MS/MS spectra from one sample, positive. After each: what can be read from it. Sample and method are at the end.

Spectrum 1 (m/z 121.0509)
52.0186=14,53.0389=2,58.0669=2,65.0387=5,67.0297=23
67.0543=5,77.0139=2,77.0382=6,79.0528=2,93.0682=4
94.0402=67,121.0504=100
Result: [M+H]+ of C5H4N4, probably Purine, c1ncc2nc[nH]c2n1.
Peak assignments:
121.0504 = precursor
94.0402 = C4H4N3+ (loss of HCN)
67.0297 = C3H3N2+ (loss of C2H2N2)
52.0186 = C3H2N+ (loss of C2H3N3)
Ranked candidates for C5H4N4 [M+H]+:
83% Purine, c1ncc2nc[nH]c2n1
17% other

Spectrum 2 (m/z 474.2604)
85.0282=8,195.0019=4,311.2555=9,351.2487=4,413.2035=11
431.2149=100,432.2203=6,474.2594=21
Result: A weak lead: LPE 16:1, C21H42NO7P, [M+Na]+.
Peak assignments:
474.2594 = precursor
431.2149 = C19H37NaO7P+ (loss of C2H5N)
413.2035 = C19H35NaO6P+ (loss of C2H7NO)
195.0019 = C3H9NaO6P+
85.0282 = C4H5O2+

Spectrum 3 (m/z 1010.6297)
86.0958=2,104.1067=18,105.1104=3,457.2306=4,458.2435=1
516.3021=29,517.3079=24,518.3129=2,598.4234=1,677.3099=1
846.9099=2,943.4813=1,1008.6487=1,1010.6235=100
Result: By mass alone: 104.1067 C5H14NO+, 86.0958 C5H12N+. Possible markers: 104.1067 (choline).

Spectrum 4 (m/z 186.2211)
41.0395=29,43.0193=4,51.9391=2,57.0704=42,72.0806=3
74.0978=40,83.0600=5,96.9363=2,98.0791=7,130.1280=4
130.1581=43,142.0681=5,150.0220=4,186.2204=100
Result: Tentative composition C12H28N+. The call may need more than this one scan.
Peak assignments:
186.2204 = precursor
130.1581 = C8H20N+ (loss of C4H8)
72.0806 = C4H10N+ (loss of C8H18)
57.0704 = C4H9+ (loss of C8H19N)
41.0395 = C3H5+ (loss of C9H23N)

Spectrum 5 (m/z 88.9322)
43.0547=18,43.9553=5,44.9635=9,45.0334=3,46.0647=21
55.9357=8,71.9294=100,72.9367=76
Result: Likely inorganic or metal-containing ion.

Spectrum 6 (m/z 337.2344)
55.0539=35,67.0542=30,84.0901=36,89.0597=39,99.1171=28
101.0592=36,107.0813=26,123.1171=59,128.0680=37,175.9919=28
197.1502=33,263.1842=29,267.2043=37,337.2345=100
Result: Tentative composition C18H34NaO4+. The call may need more than this one scan.
Peak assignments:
337.2345 = precursor
197.1502 = C10H22NaO2+ (loss of C8H12O2)
123.1171 = C9H15+
101.0592 = C5H9O2+
99.1171 = C7H15+
67.0542 = C5H7+
55.0539 = C4H7+

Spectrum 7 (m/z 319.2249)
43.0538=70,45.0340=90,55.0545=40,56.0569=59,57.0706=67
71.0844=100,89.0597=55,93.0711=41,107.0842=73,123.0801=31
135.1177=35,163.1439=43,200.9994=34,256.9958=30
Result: By mass alone: 135.1177 C10H15+, 89.0597 C4H9O2+, 71.0844 C5H11+, 57.0706 C4H9+, 55.0545 C4H7+, 45.0340 C2H5O+, 43.0538 C3H7+. Possible markers: 89.0597 (polyethylene glycol unit).

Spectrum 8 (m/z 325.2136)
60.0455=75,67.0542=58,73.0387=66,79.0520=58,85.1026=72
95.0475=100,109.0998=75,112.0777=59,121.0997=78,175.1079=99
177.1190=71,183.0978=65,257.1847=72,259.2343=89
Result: By mass alone: 73.0387 C2H5N2O+, 67.0542 C5H7+, 60.0455 C2H6NO+.

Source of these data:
Species: Homo sapiens
MS platform: 6545 Q-TOF LC/MS
Title: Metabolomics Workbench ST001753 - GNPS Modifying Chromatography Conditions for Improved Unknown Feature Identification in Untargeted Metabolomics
Tags: GNPS
Repository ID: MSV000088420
